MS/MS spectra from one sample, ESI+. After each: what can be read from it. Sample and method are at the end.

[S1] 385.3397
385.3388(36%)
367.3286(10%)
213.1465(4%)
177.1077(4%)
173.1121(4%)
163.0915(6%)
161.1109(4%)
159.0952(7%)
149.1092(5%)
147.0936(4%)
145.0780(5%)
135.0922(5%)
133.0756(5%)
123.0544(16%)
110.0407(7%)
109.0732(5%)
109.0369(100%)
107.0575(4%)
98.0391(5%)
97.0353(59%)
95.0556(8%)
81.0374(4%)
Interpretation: Losses from the precursor: H2O to 367.3286. Fragments with one fitting formula: 135.0922 C8H11N2+, 133.0756 C8H9N2+. Eluted at 423 s.

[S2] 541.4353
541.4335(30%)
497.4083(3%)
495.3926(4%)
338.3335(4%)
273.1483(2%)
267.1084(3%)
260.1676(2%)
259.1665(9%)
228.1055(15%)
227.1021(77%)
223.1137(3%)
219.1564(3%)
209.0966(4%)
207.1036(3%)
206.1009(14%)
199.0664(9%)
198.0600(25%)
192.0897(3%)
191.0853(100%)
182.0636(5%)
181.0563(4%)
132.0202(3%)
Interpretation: Formula candidates: C27H62N2O6P+, score 0.13. Eluted at 440 s.

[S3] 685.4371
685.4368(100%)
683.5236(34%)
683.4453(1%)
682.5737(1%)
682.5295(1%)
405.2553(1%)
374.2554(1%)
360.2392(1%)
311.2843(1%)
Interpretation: Ion formula C42H63NaO4P+; adduct and structure open. Another ion of the same compound would help confirm this. Eluted at 477 s.

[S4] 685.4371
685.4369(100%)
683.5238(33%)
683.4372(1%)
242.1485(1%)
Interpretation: Ion formula C42H63NaO4P+; adduct and structure open. Another ion of the same compound would help confirm this. Eluted at 478 s.

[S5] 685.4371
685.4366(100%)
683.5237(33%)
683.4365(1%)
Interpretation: Ion formula C42H63NaO4P+; adduct and structure open. Another ion of the same compound would help confirm this. Eluted at 480 s.

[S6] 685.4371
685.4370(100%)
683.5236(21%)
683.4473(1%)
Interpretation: Ion formula C42H63NaO4P+; adduct and structure open. Another ion of the same compound would help confirm this. Eluted at 481 s.

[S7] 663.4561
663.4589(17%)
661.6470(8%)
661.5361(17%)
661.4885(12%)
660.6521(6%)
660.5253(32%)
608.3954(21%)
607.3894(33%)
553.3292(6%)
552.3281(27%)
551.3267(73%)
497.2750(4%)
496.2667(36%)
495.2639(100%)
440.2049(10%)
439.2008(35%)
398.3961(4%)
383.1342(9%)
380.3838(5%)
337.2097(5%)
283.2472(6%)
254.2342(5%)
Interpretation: Ion formula C42H64O4P+; adduct and structure open. A better scan would help confirm this. Eluted at 487 s.

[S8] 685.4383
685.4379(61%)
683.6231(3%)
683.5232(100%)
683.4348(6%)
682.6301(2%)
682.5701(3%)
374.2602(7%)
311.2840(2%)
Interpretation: Ion formula C42H63NaO4P+; adduct and structure open. Another ion of the same compound would help confirm this. Eluted at 490 s.

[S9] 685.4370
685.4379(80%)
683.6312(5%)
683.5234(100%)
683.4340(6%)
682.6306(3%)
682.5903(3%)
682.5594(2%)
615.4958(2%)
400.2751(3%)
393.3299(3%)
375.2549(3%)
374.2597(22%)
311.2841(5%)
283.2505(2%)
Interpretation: Ion formula C42H63NaO4P+; adduct and structure open. Another ion of the same compound would help confirm this. Eluted at 492 s.

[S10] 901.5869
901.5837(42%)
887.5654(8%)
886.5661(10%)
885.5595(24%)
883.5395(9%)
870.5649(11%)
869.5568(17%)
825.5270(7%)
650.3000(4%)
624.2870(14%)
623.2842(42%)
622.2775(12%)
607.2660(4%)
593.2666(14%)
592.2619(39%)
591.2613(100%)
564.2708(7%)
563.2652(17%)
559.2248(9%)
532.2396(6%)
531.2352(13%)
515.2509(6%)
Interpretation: Likely formula C56H76N4O6 ([M+H]+, ion C56H77N4O6+). A better scan would help confirm this. Eluted at 507 s.
Fragment ions: 901.5837: C56H77N4O6+ precursor | 870.5649: C55H74N4O5+• | 869.5568: C55H73N4O5+ | 623.2842: C36H39N4O6+ | 622.2775: C36H38N4O6+• | 591.2613: C35H35N4O5+ | 563.2652: C34H35N4O4+ | 559.2248: C35H31N2O5+ | 531.2352: C30H33N3O6+•

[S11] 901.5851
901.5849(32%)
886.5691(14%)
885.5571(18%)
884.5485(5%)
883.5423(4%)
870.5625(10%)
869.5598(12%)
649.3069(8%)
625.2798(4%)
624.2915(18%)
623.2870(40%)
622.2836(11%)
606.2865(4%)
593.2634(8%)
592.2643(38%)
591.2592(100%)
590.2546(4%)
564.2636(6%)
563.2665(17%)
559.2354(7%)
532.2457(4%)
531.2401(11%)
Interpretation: Likely formula C56H76N4O6 ([M+H]+, ion C56H77N4O6+). A better scan would help confirm this. Eluted at 508 s.
Fragment ions: 901.5849: C56H77N4O6+ precursor | 869.5598: C55H73N4O5+ | 623.2870: C36H39N4O6+ | 591.2592: C35H35N4O5+ | 590.2546: C37H36NO6+ | 531.2401: C33H31N4O3+

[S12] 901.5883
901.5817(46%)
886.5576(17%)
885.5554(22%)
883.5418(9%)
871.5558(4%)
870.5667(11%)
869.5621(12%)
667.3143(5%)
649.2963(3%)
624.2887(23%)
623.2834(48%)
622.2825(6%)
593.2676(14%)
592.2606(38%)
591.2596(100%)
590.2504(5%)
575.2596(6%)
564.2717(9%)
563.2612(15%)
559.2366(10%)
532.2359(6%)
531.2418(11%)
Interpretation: Best ion formula, uncertain: C56H77N4O6+. A better scan would help confirm this. Eluted at 510 s.
Fragment ions: 901.5817: C56H77N4O6+ precursor | 886.5576: C55H74N4O6+• | 885.5554: C55H73N4O6+ | 870.5667: C55H74N4O5+• | 591.2596: C35H35N4O5+ | 531.2418: C35H33NO4+•

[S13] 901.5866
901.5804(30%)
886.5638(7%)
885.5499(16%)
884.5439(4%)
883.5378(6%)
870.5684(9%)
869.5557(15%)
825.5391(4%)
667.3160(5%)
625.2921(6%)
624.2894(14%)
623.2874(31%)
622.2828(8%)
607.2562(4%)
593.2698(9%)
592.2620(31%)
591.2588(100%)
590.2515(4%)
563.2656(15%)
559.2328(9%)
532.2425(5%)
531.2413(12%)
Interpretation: Likely formula C56H76N4O6 ([M+H]+, ion C56H77N4O6+). Class: Tetrapyrroles and derivatives. A better scan would help confirm this. Eluted at 511 s.
Fragment ions: 901.5804: C56H77N4O6+ precursor | 885.5499: C55H73N4O6+ | 869.5557: C55H73N4O5+ | 623.2874: C36H39N4O6+ | 607.2562: C35H35N4O6+ | 591.2588: C35H35N4O5+ | 563.2656: C34H35N4O4+ | 559.2328: C34H31N4O4+ | 531.2413: C35H33NO4+•

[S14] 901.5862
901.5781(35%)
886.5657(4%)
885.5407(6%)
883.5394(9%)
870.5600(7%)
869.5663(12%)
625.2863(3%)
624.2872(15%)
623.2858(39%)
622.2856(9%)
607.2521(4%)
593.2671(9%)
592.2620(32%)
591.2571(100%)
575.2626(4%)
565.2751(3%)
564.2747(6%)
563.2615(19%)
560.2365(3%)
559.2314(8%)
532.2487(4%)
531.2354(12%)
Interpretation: Best ion formula, uncertain: C56H77N4O6+. A better scan would help confirm this. Eluted at 513 s.

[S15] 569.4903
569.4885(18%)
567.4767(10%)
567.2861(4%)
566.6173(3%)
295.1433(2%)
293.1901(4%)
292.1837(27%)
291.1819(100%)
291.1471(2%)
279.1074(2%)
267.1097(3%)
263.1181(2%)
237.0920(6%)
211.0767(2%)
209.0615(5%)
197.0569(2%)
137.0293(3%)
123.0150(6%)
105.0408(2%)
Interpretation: Formula candidates: C33H65N2O5+, score 0.15. Eluted at 516 s.

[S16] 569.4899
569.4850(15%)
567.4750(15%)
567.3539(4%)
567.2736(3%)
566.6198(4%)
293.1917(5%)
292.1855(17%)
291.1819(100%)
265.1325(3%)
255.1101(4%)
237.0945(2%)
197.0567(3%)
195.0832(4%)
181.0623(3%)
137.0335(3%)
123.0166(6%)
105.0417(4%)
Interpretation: Formula candidates: C33H65N2O5+, score 0.15. Eluted at 518 s.

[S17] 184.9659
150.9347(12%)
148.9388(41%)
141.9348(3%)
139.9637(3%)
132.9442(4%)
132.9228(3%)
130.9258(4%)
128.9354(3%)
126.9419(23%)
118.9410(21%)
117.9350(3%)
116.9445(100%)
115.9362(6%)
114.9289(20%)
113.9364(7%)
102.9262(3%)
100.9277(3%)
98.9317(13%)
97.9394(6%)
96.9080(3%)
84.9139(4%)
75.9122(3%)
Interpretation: Likely inorganic or metal-containing ion. Eluted at 580 s.

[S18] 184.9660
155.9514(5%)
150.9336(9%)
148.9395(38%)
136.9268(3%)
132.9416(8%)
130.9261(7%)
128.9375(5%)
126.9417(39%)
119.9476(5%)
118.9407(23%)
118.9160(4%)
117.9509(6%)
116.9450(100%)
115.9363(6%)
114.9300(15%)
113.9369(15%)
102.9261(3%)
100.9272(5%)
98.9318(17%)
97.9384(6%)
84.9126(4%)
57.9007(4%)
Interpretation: Likely inorganic or metal-containing ion. Eluted at 582 s.

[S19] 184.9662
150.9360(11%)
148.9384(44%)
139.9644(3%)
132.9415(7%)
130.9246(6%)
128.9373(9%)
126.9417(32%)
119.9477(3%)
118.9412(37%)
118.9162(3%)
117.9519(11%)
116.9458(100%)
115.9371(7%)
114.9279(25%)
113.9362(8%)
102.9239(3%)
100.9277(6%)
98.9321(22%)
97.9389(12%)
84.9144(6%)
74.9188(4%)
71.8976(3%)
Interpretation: Likely inorganic or metal-containing ion. Eluted at 584 s.

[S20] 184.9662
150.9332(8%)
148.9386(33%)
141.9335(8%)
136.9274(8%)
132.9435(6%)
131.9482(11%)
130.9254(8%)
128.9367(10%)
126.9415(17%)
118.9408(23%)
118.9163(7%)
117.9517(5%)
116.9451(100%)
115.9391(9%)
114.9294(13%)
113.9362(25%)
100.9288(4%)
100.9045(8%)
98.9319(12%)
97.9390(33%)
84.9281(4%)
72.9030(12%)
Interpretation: Likely inorganic or metal-containing ion. Eluted at 589 s.

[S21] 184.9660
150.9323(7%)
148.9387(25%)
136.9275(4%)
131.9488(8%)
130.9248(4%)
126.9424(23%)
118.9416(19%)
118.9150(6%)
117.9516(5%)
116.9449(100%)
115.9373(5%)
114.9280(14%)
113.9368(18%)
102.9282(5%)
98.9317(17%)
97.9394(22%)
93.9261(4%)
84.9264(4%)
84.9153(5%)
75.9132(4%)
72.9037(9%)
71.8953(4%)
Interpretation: Likely inorganic or metal-containing ion. Eluted at 590 s.

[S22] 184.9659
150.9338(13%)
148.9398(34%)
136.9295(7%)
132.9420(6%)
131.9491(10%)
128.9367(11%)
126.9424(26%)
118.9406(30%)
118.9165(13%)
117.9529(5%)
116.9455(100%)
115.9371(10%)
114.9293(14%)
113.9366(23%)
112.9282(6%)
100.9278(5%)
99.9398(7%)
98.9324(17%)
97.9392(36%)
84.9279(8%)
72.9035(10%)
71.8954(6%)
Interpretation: Likely inorganic or metal-containing ion. Eluted at 593 s.

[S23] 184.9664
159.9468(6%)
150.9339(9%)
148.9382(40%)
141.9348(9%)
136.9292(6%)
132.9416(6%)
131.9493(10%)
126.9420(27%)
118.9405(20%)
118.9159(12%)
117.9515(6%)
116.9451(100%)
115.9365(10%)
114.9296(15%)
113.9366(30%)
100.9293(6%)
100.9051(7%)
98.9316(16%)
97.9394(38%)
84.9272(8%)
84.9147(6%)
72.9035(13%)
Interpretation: Likely inorganic or metal-containing ion. Eluted at 595 s.

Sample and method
Source: Lyngbya sp.
Instrument: impact HD
Material: cyanobacterial biomass
Setting: Puerto Rico
Extract: dichloromethane-methanol (2:1)
Study: Moorena bouillonii extracts
